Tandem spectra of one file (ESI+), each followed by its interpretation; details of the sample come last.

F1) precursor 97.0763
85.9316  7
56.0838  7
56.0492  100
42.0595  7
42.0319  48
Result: Best ion formula, uncertain: C5H9N2+. This scan alone may not settle the call. RT = 11.2 min.
Peak assignments: 56.0492: C3H6N+ loss of C2H3N

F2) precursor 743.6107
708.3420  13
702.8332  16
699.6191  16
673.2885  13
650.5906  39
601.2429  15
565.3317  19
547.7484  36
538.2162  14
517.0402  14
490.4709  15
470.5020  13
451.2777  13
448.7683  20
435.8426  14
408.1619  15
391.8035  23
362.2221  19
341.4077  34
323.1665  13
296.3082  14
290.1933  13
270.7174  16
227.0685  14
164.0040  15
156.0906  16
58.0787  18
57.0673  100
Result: Best ion formula, uncertain: C49H84KO2+. Another ion of the same compound would help confirm this. Some main peaks are unassigned, so the spectrum may be mixed. RT = 11.5 min

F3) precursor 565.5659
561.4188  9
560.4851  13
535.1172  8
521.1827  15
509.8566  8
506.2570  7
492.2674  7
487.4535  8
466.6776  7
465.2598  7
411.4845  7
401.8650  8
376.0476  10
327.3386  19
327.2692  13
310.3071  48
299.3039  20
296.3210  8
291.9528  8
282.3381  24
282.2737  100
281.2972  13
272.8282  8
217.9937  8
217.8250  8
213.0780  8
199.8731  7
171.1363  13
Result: Best ion formula, uncertain: C36H73N2O2+. Some main peaks are unassigned, so the spectrum may be mixed. RT = 11.6 min

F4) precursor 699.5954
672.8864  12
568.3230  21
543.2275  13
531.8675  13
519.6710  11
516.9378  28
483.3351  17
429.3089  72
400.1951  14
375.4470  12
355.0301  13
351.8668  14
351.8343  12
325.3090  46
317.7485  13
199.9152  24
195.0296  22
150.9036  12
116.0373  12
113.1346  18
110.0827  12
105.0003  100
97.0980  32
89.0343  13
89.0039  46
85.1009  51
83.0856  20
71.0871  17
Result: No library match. No formula scored well. Low-mass fragments fit 85.1009 C6H13+, 83.0856 C6H11+. RT = 11.2 min

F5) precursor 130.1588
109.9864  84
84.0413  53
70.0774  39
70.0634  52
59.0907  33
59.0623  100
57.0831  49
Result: The ion is C8H20N+. Some main peaks are unassigned, so the spectrum may be mixed. RT = 10.8 min

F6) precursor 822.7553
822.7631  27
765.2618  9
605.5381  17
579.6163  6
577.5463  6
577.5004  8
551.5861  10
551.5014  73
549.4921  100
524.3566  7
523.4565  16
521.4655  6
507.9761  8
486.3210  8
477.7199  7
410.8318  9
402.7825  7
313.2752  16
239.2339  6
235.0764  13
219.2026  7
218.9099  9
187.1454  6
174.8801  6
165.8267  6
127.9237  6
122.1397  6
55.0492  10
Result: The ion is C51H100NO6+. RT = 10.7 min

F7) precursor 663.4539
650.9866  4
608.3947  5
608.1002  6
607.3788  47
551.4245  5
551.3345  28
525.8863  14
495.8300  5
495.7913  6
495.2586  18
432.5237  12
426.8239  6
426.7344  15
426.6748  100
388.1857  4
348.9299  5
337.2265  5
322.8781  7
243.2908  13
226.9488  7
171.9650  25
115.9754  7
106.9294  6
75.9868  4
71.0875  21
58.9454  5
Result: Best ion formula, uncertain: C42H64O4P+. Some main peaks are unassigned, so the spectrum may be mixed. RT = 11.1 min

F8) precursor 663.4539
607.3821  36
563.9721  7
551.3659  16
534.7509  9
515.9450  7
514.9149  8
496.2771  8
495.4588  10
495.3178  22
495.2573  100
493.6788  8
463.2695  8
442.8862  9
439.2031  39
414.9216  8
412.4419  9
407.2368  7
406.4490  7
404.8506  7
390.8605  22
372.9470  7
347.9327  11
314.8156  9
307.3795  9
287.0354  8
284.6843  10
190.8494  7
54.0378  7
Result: Ion C42H64O4P+, likely [M+H]+ of C42H63O4P; structure open. Some main peaks are unassigned, so the spectrum may be mixed. RT = 11.4 min

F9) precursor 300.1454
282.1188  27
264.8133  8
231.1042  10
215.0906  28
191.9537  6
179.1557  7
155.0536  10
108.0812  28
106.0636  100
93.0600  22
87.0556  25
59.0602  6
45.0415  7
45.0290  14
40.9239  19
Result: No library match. Tentative formulas, best first: C15H18N5O2+ (score 0.23, explains 45%). Low-mass fragments fit 108.0812 C7H10N+, 87.0556 C3H7N2O+, 59.0602 C2H7N2+. RT = 10.8 min

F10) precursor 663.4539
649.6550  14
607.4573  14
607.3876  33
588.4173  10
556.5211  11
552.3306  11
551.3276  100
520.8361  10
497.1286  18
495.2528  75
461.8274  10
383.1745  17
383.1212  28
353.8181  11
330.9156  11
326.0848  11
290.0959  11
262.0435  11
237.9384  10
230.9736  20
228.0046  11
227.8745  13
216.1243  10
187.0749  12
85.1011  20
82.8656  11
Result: Ion C42H64O4P+, likely [M+H]+ of C42H63O4P; structure open. RT = 11.2 min

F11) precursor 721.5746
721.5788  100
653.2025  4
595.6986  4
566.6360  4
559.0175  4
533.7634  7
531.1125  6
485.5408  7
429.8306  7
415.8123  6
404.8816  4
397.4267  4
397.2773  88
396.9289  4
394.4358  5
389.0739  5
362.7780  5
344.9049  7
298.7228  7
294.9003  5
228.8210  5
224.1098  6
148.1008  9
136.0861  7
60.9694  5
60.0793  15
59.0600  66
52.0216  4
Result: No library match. No formula scored well. Low-mass fragments fit 60.0793 C3H10N+, 59.0600 C2H7N2+. RT = 11.2 min

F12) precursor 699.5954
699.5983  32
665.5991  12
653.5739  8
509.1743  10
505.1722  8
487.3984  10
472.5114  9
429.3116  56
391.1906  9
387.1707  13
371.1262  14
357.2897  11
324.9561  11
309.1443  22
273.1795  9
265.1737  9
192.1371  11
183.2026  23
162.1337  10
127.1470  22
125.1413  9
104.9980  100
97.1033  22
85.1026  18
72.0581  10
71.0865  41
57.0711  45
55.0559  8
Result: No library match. No formula scored well. Low-mass fragments fit 127.1470 C9H19+, 71.0865 C5H11+. RT = 11.3 min

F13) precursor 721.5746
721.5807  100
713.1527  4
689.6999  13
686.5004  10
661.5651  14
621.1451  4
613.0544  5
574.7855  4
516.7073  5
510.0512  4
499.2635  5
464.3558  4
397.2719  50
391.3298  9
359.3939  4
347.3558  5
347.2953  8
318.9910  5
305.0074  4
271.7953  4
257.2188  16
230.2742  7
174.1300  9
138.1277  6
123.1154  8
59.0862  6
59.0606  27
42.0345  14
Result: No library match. No formula scored well. Low-mass fragments fit 138.1277 C9H16N+, 59.0862 C4H11+, 59.0606 C2H7N2+, 42.0345 C2H4N+. RT = 11.3 min

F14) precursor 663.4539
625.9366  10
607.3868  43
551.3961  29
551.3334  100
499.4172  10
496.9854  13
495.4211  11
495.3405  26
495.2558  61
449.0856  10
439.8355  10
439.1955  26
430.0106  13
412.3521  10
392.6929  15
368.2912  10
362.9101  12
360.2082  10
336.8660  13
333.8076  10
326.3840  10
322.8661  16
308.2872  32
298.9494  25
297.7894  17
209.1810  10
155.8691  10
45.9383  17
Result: The ion is C42H64O4P+. Some main peaks are unassigned, so the spectrum may be mixed. RT = 10.7 min

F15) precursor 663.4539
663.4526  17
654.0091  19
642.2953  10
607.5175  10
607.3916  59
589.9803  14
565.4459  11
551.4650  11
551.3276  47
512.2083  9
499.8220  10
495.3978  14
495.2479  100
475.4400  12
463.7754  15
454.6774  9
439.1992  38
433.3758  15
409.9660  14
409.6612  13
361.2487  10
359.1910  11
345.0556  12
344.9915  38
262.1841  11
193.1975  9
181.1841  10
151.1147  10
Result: Best ion formula, uncertain: C42H64O4P+. RT = 10.8 min

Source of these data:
Preparation in this study: Urine frozen at -80 C; analysed by Q-TOF LC-MS/MS in positive mode; pooled group samples injected at two volumes.
Method: Q-TOF LC-MS/MS positive mode
Run type: pooled QC
Project: Metabolomics Workbench ST000329 - GNPS - Minimal change disease and focal segmental sclerosis in urine
Keywords: Metabolomics Workbench, ST000329, Metabolomics
